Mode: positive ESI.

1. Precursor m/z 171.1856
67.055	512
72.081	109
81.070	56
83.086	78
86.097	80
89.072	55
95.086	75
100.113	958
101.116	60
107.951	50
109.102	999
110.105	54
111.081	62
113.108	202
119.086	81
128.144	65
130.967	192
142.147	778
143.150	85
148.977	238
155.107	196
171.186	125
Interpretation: Ion C10H23N2+, likely [M+H]+ of C10H22N2; structure open. RT 177 s.
Peak assignments: 171.186: precursor; 128.144: C8H18N+ (loss of C2H5N); 113.108: C6H13N2+ (loss of C4H10); 100.113: C6H14N+ (loss of C4H9N); 86.097: C5H12N+ (loss of C5H11N); 83.086: C6H11+ (loss of C4H12N2); 81.070: C6H9+ (loss of C4H14N2); 72.081: C4H10N+ (loss of C6H13N); 67.055: C5H7+

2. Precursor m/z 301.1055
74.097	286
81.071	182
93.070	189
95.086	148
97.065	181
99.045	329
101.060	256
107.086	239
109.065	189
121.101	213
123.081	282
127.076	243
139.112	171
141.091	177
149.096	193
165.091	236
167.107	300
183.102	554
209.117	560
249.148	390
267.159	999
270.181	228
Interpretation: By mass alone: 149.096 C10H13O+, 141.091 C8H13O2+, 139.112 C9H15O+, 127.076 C7H11O2+, 123.081 C8H11O+, 121.101 C9H13+, 109.065 C7H9O+, 107.086 C8H11+, 101.060 C5H9O2+, 99.045 C5H7O2+, 97.065 C6H9O+, 95.086 C7H11+, 93.070 C7H9+, 81.071 C6H9+. RT 176 s.

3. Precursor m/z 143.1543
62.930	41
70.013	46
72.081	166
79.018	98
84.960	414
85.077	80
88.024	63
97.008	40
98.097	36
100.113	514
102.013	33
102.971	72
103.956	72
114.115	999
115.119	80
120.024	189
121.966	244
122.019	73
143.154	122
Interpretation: Ion C8H19N2+, likely [M+H]+ of C8H18N2; structure open. RT 174 s.
Peak assignments: 143.154: precursor; 100.113: C6H14N+ (loss of C2H5N); 85.077: C4H9N2+ (loss of C4H10); 72.081: C4H10N+ (loss of C4H9N)

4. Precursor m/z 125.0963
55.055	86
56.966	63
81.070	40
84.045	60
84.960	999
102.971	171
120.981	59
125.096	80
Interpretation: Ion C8H13O+, likely [M+H]+ of C8H12O; structure open. Some main peaks are unassigned, so the spectrum may be mixed. RT 184 s.

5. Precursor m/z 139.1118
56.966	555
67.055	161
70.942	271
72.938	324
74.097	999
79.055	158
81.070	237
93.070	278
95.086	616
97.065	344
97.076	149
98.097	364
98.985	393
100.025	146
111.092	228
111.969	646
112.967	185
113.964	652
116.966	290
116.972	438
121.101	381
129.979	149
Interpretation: Mass differences fit H2O to 121.101, C3H6 to 97.065, C2H6O to 93.070. By mass alone: 121.101 C9H13+, 111.092 C6H11N2+, 98.097 C6H12N+, 97.076 C5H9N2+, 97.065 C6H9O+, 95.086 C7H11+, 93.070 C7H9+, 81.070 C6H9+, 79.055 C6H7+. RT 187 s.

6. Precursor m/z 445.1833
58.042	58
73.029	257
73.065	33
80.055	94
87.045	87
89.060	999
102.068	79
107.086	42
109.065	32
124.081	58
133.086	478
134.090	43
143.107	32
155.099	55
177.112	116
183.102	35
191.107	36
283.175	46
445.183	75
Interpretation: Tentative composition C22H30NaO8+. This scan alone may not settle the call. RT 181 s.
Peak assignments: 445.183: precursor; 177.112: C8H17O4+; 133.086: C6H13O3+; 107.086: C8H11+; 89.060: C4H9O2+; 87.045: C4H7O2+; 73.029: C3H5O2+

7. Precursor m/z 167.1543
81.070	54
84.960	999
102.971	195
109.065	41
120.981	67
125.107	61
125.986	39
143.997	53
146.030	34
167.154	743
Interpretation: Tentative composition C10H19N2+. The call may need more than this one scan. Some main peaks are unassigned, so the spectrum may be mixed. RT 184 s.

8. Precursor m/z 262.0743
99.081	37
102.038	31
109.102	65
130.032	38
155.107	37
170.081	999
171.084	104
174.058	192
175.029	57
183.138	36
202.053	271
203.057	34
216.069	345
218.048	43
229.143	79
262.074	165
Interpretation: The ion is C10H16NO5S+. Likely class: Carboxylic acids and derivatives. This scan alone may not settle the call. RT 183 s.
Peak assignments: 262.074: precursor; 218.048: C8H12NO4S+ (loss of C2H4O); 216.069: C9H14NO3S+ (loss of CH2O2); 202.053: C8H12NO3S+ (loss of C2H4O2); 174.058: C7H12NO2S+ (loss of C3H4O3); 170.081: C8H12NO3+ (loss of C2H4O2S); 109.102: C8H13+

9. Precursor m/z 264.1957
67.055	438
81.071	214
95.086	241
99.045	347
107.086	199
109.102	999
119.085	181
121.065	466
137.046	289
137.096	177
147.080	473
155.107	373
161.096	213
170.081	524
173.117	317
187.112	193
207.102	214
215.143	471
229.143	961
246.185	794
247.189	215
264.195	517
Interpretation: [M+H]+ of C16H25NO2; best candidate, uncertain: N-Desmethylvenlafaxine, CNCC(c1ccc(OC)cc1)C1(O)CCCCC1. RT 181 s.
Peak assignments: 264.195: precursor; 246.185: C16H24NO+ (loss of H2O); 215.143: C15H19O+ (loss of CH7NO); 187.112: C13H15O+ (loss of C3H11NO); 161.096: C11H13O+; 155.107: C9H15O2+; 147.080: C10H11O+; 137.096: C9H13O+; 121.065: C8H9O+; 119.085: C9H11+; 109.102: C8H13+; 107.086: C8H11+; 99.045: C5H7O2+; 95.086: C7H11+; 81.071: C6H9+; 67.055: C5H7+
Ranked candidates for C16H25NO2 [M+H]+: N-Desmethylvenlafaxine, CNCC(c1ccc(OC)cc1)C1(O)CCCCC1 (56%); none of these (44%)

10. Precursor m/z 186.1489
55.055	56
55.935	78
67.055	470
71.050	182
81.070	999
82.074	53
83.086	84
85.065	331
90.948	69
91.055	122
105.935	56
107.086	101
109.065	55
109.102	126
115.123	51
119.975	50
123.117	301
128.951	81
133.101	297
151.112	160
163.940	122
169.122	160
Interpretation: Ion C10H20NO2+, likely [M+NH4]+ of C10H16O2; structure open. RT 180 s.
Peak assignments: 169.122: C10H17O2+ (loss of NH3); 151.112: C10H15O+ (loss of H2O + NH3); 133.101: C10H13+ (loss of 2 H2O + NH3); 123.117: C9H15+ (loss of CH5NO2); 109.102: C8H13+ (loss of C2H7NO2); 109.065: C7H9O+ (loss of C3H11NO); 107.086: C8H11+ (loss of C2H9NO2); 91.055: C7H7+ (loss of C3H13NO2); 85.065: C5H9O+; 83.086: C6H11+; 81.070: C6H9+; 71.050: C4H7O+; 67.055: C5H7+; 55.055: C4H7+

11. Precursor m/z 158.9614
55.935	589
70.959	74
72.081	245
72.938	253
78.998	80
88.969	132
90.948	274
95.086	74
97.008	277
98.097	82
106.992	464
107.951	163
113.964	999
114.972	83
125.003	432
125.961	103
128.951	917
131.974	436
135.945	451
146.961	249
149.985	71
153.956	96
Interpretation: Likely inorganic or metal-containing ion. RT 178 s.

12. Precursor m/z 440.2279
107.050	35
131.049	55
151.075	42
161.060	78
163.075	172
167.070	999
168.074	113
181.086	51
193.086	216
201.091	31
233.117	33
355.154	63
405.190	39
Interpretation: [M+NH4]+ of C22H30O8; best candidate, uncertain: 5,5'-Dimethoxysecoisolariciresinol, COc1cc(CC(CO)C(CO)Cc2cc(OC)c(O)c(OC)c2)cc(OC)c1O. Likely class: Dibenzylbutane lignans. RT 180 s.
Peak assignments: 193.086: C11H13O3+; 181.086: C10H13O3+; 167.070: C9H11O3+; 163.075: C10H11O2+; 161.060: C10H9O2+; 151.075: C9H11O2+; 131.049: C9H7O+
Ranked candidates for C22H30O8 [M+NH4]+: 5,5'-Dimethoxysecoisolariciresinol, COc1cc(CC(CO)C(CO)Cc2cc(OC)c(O)c(OC)c2)cc(OC)c1O (54%); none of these (46%)

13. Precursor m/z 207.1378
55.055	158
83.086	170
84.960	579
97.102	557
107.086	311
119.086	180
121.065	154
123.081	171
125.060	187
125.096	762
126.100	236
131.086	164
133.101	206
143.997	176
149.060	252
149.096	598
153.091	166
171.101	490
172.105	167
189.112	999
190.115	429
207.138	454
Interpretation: Ion C13H19O2+, likely [M+H]+ of C13H18O2; structure open. RT 183 s.
Peak assignments: 207.138: precursor; 153.091: C9H13O2+ (loss of C4H6); 149.096: C10H13O+ (loss of C3H6O); 149.060: C9H9O2+ (loss of C4H10); 133.101: C10H13+ (loss of C3H6O2); 131.086: C10H11+ (loss of C3H8O2); 125.096: C8H13O+ (loss of C5H6O); 125.060: C7H9O2+ (loss of C6H10); 123.081: C8H11O+ (loss of C5H8O); 121.065: C8H9O+ (loss of C5H10O); 119.086: C9H11+ (loss of C4H8O2); 107.086: C8H11+; 97.102: C7H13+; 83.086: C6H11+; 55.055: C4H7+
Ranked candidates for C13H18O2 [M+H]+: CC1=CCC2(O1)C(C)=CC(=O)CC2(C)C (13%); 3,5,5-trimethyl-4-[(E)-3-oxobut-1-enyl]cyclohex-2-en-1-one, CC(=O)C=CC1C(C)=CC(=O)CC1(C)C (6%); 4-Oxo-b-ionone, CC(=O)C=CC1=C(C)C(=O)CCC1(C)C (4%); 6-Methyl-6-(5-methyl-2-furanyl)-3-hepten-2-one, CC(=O)C=CCC(C)(C)c1ccc(C)o1 (4%); none of these (73%)

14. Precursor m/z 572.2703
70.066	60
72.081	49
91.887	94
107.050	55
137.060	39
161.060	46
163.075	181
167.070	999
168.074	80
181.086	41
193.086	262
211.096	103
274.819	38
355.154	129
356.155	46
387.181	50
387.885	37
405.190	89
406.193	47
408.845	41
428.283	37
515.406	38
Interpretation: [M+NH4]+ of C27H38O12; a weak lead is Ssioriside, COc1cc(CC(CO)C(COC2OCC(O)C(O)C2O)Cc2cc(OC)c(O)c(OC)c2)cc(OC)c1O or something close to it. Likely class: Lignan glycosides. RT 175 s.
Peak assignments: 406.193: C14H32NO12+; 211.096: C11H15O4+; 193.086: C11H13O3+; 181.086: C10H13O3+; 167.070: C9H11O3+; 163.075: C10H11O2+; 161.060: C10H9O2+; 107.050: C7H7O+
Ranked candidates for C27H38O12 [M+NH4]+: Ssioriside, COc1cc(CC(CO)C(COC2OCC(O)C(O)C2O)Cc2cc(OC)c(O)c(OC)c2)cc(OC)c1O (30%); none of these (70%)

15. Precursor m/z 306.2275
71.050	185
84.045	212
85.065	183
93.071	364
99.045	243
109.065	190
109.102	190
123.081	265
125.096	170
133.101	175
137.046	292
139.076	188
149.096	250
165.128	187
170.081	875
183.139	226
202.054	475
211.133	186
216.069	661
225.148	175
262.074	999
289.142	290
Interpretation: Tentative composition C15H32NO5+. This scan alone may not settle the call. Some main peaks are unassigned, so the spectrum may be mixed. RT 181 s.

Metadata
Organism: Homo sapiens
Mass spectrometer: Q Exactive
Study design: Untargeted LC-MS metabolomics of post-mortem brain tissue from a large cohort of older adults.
Sample: material: brain tissue
Project: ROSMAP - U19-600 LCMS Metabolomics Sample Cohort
Keywords: brain
Accession: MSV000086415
